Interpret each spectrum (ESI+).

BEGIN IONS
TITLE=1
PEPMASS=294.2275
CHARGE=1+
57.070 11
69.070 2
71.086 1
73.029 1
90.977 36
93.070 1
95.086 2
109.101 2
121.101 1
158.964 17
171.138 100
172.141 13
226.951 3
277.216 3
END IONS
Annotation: Ion formula C14H32NO5+; adduct and structure open. Some main peaks are unassigned, so the spectrum may be mixed. Observed at 4.3 min.

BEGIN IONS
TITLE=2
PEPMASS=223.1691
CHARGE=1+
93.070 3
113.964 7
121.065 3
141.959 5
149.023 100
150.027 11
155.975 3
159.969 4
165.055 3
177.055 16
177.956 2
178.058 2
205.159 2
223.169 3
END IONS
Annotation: Best ion formula, uncertain: C14H23O2+. This spectrum alone may not be enough to confirm it. Some main peaks are unassigned, so the spectrum may be mixed. Observed at 4.3 min.

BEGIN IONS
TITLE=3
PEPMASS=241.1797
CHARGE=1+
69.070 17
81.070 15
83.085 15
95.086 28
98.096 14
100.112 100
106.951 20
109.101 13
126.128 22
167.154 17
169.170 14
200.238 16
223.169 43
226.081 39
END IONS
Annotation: Best ion formula, uncertain: C14H25O3+. Some main peaks are unassigned, so the spectrum may be mixed. Observed at 4.3 min.

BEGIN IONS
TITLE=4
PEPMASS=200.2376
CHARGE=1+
57.070 8 C4H9+
67.055 4
71.049 4
81.070 5
86.096 5 C5H12N+
95.085 10
109.101 10
123.117 4
128.144 100 C8H18N+ loss of C5H12
141.139 13
170.178 18
171.181 4
172.076 3
200.238 39 C13H30N+ precursor
END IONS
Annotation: Best ion formula, uncertain: C13H30N+. This spectrum alone may not be enough to confirm it. Confidence 0.62. Observed at 4.3 min.

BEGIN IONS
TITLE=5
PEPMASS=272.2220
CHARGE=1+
81.070 17 C6H9+
90.977 35
95.086 21 C7H11+
109.101 19 C8H13+
121.101 15 C9H13+
127.112 13 C8H15O+
135.117 11 C10H15+
151.112 11
208.206 19 C14H26N+ loss of CH2O2 + H2O
236.201 12 C15H26NO+ loss of 2 H2O
237.185 24 C15H25O2+ loss of H2O + NH3
254.211 100 C15H28NO2+ loss of H2O
254.248 22
255.215 19
END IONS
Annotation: Likely formula C15H29NO3 ([M+H]+, ion C15H30NO3+). Confidence 0.79. Observed at 4.3 min.

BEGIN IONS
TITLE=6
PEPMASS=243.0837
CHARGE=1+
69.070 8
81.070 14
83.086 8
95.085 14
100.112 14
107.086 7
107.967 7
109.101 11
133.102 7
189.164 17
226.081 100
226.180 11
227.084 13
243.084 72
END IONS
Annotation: Small ions: 83.086 C6H11+, 81.070 C6H9+, 69.070 C5H9+. Observed at 4.4 min.

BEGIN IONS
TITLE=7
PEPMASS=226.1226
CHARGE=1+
57.070 2
58.029 1
81.070 1
85.065 1
90.977 63
91.054 100 C7H7+
92.058 8
95.085 1
109.101 1
148.076 8 C9H10NO+ loss of C6H6
158.964 6
181.101 8 C14H13+ loss of CH3NO
182.105 1
226.123 13 C15H16NO+ precursor
END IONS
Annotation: Best ion formula, uncertain: C15H16NO+. Confidence 0.78. Observed at 4.4 min.

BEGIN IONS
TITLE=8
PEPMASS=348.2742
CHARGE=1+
81.070 15 C6H9+
85.101 17 C6H13+
95.086 22 C7H11+
113.096 20 C7H13O+
121.101 26 C9H13+
139.112 21 C9H15O+
147.117 14 C11H15+
165.127 14 C11H17O+
185.118 14 C10H17O3+
203.128 10 C10H19O4+
211.133 10
277.216 41 C18H29O2+ loss of H9NO3
295.227 100 C18H31O3+ loss of 2 H2O + NH3
296.230 24
END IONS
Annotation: Tentatively the lipid FA 18:1;O3 (C18H34O5, [M+NH4]+). Confidence 0.57. Observed at 4.4 min.

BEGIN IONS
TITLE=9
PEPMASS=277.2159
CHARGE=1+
69.070 31 C5H9+
80.948 100
81.070 57 C6H9+
93.070 37 C7H9+
95.086 35 C7H11+
107.086 34 C8H11+
109.101 29 C8H13+
121.102 38 C9H13+
133.101 34 C10H13+
135.117 36 C10H15+
171.138 48 C10H19O2+
219.057 67
235.170 52 C15H23O2+ loss of C3H6
277.216 89 C18H29O2+ precursor
END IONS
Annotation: Ion formula C18H29O2+; adduct and structure open. Confidence 1.00. Observed at 4.4 min.

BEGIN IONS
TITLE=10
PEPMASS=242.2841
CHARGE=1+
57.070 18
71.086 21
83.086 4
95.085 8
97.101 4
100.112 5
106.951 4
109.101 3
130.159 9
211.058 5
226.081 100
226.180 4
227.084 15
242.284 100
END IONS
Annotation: Best ion formula, uncertain: C16H36N+. This spectrum alone may not be enough to confirm it. Observed at 4.4 min.

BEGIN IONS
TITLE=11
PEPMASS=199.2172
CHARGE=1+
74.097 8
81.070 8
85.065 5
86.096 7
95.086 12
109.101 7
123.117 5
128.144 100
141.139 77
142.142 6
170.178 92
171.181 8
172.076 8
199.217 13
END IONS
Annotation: Ranked ion formulas (unconfirmed): C12H27N2+ (73% of fragment height). If right, neutral C12H26N2, [M+H]+. If C12H27N2+: peaks explained: 141.139 C8H17N2+, 128.144 C8H18N+, 109.101 C8H13+, 95.086 C7H11+, 86.096 C5H12N+, 81.070 C6H9+, 74.097 C4H12N+. Observed at 4.5 min.

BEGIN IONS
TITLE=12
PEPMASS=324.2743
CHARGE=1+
57.070 9 C4H9+
59.050 100 C3H7O+
80.948 6
97.107 4
105.070 4 C8H9+
109.101 4 C8H13+
115.112 13 C7H15O+
117.091 8 C6H13O2+
123.080 4 C8H11O+
173.154 13 C10H21O2+
200.173 5
214.144 4
234.212 4
244.904 4
END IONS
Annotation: Likely formula C16H34O5 ([M+NH4]+, ion C16H38NO5+). Confidence 0.94. Observed at 4.5 min.
Chance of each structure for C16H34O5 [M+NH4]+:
  30% CCCCOCC(C)OCC(C)OCC(C)OCC(C)O
  21% 3-[3-[3-(3-butoxypropoxy)propoxy]propoxy]propan-1-ol, CCCCOCCCOCCCOCCCOCCCO
  7% 2-[2-[2-(2-butoxypropoxy)propoxy]propoxy]propan-1-ol, CCCCOC(C)COC(C)COC(C)COC(C)CO
  42% something else

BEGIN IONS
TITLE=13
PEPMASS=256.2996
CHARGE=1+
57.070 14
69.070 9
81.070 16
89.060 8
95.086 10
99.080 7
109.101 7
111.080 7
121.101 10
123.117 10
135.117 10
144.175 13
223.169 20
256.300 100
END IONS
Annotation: Best ion formula, uncertain: C17H38N+. This spectrum alone may not be enough to confirm it. Observed at 4.5 min.

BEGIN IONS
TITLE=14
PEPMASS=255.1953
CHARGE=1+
57.070 82 C4H9+
69.070 72 C5H9+
71.086 39 C5H11+
83.086 67 C6H11+
95.085 53 C7H11+
107.086 64 C8H11+
109.101 100 C8H13+
121.101 81 C9H13+
123.081 43 C8H11O+
135.117 40 C10H15+
177.164 48 C13H21+ loss of C2H6O3
191.180 74 C14H23+ loss of CH2O2 + H2O
212.238 44
237.185 88 C15H25O2+ loss of H2O
END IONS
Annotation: Likely formula C15H26O3 ([M+H]+, ion C15H27O3+). Confidence 0.83. Observed at 4.5 min.

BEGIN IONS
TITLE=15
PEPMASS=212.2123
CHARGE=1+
72.081 61 C4H10N+
88.076 100
95.086 54 C7H11+
96.081 72 C6H10N+
98.097 43 C6H12N+
100.112 50 C6H14N+
107.086 36 C8H11+
109.101 38 C8H13+
121.101 37
126.128 60 C8H16N+ loss of C4H10N2
135.117 37
141.139 83 C8H17N2+ loss of C4H9N
167.154 50 C10H19N2+ loss of C2H7N
212.212 88 C12H26N3+ precursor
END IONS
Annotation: Ion formula C12H26N3+; adduct and structure open. This ion alone may not settle the call. Confidence 0.92. Observed at 4.5 min.

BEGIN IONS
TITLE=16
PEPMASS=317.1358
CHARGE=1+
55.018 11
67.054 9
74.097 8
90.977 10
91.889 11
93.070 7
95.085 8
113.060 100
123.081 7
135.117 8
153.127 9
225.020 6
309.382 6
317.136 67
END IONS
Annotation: Ranked ion formulas (unconfirmed): C11H26O8P+ (56% of fragment height); C16H22NaO5+ (56% of fragment height). Small ions: 153.127 C10H17O+, 135.117 C10H15+, 123.081 C8H11O+, 113.060 C6H9O2+, 95.085 C7H11+, 93.070 C7H9+, 74.097 C4H12N+, 67.054 C5H7+, 55.018 C3H3O+. Observed at 4.5 min.

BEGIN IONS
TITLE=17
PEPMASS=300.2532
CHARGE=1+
57.034 7 C3H5O+
59.050 17 C3H7O+
69.070 6 C5H9+
81.070 6 C6H9+
83.086 7 C6H11+
95.085 10 C7H11+
96.922 7
97.101 7 C7H13+
109.101 9 C8H13+
121.065 31 C8H9O+
149.096 100 C10H13O+
150.100 13
207.138 9
267.196 7
END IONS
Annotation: Likely formula C17H30O3 ([M+NH4]+, ion C17H34NO3+). Confidence 0.85. Observed at 4.5 min.

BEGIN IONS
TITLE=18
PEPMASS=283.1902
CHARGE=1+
59.050 7 C3H7O+
69.070 5 C5H9+
80.948 19
90.977 8
93.070 10 C7H9+
95.086 5 C7H11+
97.065 4
107.049 4 C7H7O+
109.065 5 C7H9O+
121.065 56 C8H9O+
121.101 5 C9H13+
122.068 5
149.096 100 C10H13O+
150.100 9
END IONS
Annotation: Likely formula C16H26O4 ([M+H]+, ion C16H27O4+). Confidence 0.89. Observed at 4.5 min.

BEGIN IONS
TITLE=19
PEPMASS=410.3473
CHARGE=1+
80.948 7
89.060 67
90.977 9
107.070 8 C4H11O3+
133.086 39
151.097 10 C6H15O4+
168.821 4
177.113 9
188.069 4
195.123 100 C8H19O5+
196.127 9
259.236 4
289.014 5
381.198 4
END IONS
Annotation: Likely formula C21H44O6 ([M+NH4]+, ion C21H48NO6+). Confidence 0.82. Observed at 4.6 min.

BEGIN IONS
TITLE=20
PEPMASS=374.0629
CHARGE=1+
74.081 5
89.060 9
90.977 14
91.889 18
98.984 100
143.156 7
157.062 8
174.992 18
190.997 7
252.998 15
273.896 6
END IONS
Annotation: Reads as inorganic or metal-containing ion. Confidence 0.80. Observed at 4.6 min.

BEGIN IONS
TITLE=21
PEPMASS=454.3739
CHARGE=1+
87.044 3
89.060 100 C4H9O2+
90.063 6
91.888 5
133.086 75 C6H13O3+
134.089 5
151.097 4 C6H15O4+
177.112 8 C8H17O4+
195.123 5 C8H19O5+
199.206 3
239.149 60 C10H23O6+
240.152 5
307.092 3
327.201 8
END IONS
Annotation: Likely formula C23H48O7 ([M+NH4]+, ion C23H52NO7+). Confidence 0.76. Observed at 4.6 min.

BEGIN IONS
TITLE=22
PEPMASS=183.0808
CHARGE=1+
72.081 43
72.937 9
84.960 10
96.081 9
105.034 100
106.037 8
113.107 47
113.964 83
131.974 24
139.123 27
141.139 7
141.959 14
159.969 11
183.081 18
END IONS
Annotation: Best ion formula, uncertain: C13H11O+. This spectrum alone may not be enough to confirm it. Some main peaks are unassigned, so the spectrum may be mixed. Observed at 4.6 min.

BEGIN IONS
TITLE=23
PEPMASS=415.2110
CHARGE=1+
71.086 8 C5H11+
80.948 16
85.101 9 C6H13+
90.977 25
91.889 7
107.085 7 C8H11+
111.044 12 C6H7O2+
119.086 100 C9H11+
120.089 14
129.055 9 C6H9O3+
135.081 9 C9H11O+
180.071 7
220.935 11
222.998 6
END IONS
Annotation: Best ion formula, uncertain: C24H31O6+. Confidence 0.83. Observed at 4.6 min.

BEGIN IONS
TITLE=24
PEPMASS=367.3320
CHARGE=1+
80.948 8
89.060 30
90.977 13
96.922 13
133.086 19
149.133 7 C11H17+
151.097 40
183.186 63 C11H23N2+
184.170 9 C11H22NO+
184.189 9
239.161 11
349.321 48 C22H41N2O+ loss of H2O
350.325 8
367.332 100 C22H43N2O2+ precursor
END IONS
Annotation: Likely formula C22H42N2O2 ([M+H]+, ion C22H43N2O2+). Confidence 0.79. Observed at 4.7 min.
Chance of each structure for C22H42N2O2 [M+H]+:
  49% 1,13-diazacyclotetracosane-2,14-dione, O=C1CCCCCCCCCCNC(=O)CCCCCCCCCCN1
  51% something else

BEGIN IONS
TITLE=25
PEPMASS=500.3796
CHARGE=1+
57.070 20 C4H9+
71.086 29 C5H11+
73.065 6 C4H9O+
89.060 100 C4H9O2+
90.063 6
91.888 7
133.086 41 C6H13O3+
158.887 5
177.113 7 C8H17O4+
201.186 5
205.893 5
221.253 5
358.764 4
396.479 6
END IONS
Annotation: Tentatively CCCCCCCCOCCOCCOCCOCCOCCOCCOCCOCCO (C24H50O9, [M+NH4]+). Confidence 0.62. Observed at 4.7 min.
Chance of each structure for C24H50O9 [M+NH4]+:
  62% CCCCCCCCOCCOCCOCCOCCOCCOCCOCCOCCO
  38% something else

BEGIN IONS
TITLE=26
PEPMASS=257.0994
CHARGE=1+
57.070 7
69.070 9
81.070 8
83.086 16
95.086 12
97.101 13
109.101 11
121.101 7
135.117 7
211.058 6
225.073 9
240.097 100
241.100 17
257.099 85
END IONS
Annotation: Ranked ion formulas (unconfirmed): C16H17OS+ (83% of fragment height); C10H18NaO6+ (80% of fragment height). If C16H17OS+: fragments: 225.073 C15H13S+, 211.058 C14H11S+, 121.101 C9H13+, 109.101 C8H13+, 95.086 C7H11+, 83.086 C6H11+, 81.070 C6H9+, 69.070 C5H9+, 57.070 C4H9+. Observed at 4.7 min.

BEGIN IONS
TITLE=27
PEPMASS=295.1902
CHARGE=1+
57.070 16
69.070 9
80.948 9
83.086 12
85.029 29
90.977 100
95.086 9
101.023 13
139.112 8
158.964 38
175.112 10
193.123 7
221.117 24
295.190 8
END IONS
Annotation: Best ion formula, uncertain: C17H27O4+. Some main peaks are unassigned, so the spectrum may be mixed. Observed at 4.8 min.

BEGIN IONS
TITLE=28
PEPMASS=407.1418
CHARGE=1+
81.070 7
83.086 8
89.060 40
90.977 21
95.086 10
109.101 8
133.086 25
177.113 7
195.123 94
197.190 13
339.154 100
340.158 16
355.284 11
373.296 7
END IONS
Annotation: Small ions: 133.086 C6H13O3+, 109.101 C8H13+, 95.086 C7H11+, 89.060 C4H9O2+, 83.086 C6H11+, 81.070 C6H9+. Often a marker: 133.086 (polyethylene glycol unit), 89.060 (polyethylene glycol unit); isomers are possible. Observed at 4.8 min.

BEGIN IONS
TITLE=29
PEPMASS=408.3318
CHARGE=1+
57.070 12 C4H9+
81.070 19 C6H9+
83.086 12 C6H11+
89.060 60
90.977 34
95.086 22 C7H11+
97.101 19 C7H13+
109.101 10 C8H13+
123.117 12 C9H15+
133.086 35
195.123 100 C8H19O5+
197.190 43 C13H25O+
263.237 11 C18H31O+
355.284 19 C21H39O4+ loss of 2 H2O + NH3
END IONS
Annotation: Best ion formula, uncertain: C21H46NO6+. This spectrum alone may not be enough to confirm it. Confidence 0.66. Observed at 4.8 min.
Chance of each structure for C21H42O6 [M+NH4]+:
  22% 2-[2-[2-(2-tridecoxyethoxy)ethoxy]ethoxy]acetic acid, CCCCCCCCCCCCCOCCOCCOCCOCC(=O)O
  78% something else

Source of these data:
Instrument: Q Exactive
Run details: run type: blank
Title: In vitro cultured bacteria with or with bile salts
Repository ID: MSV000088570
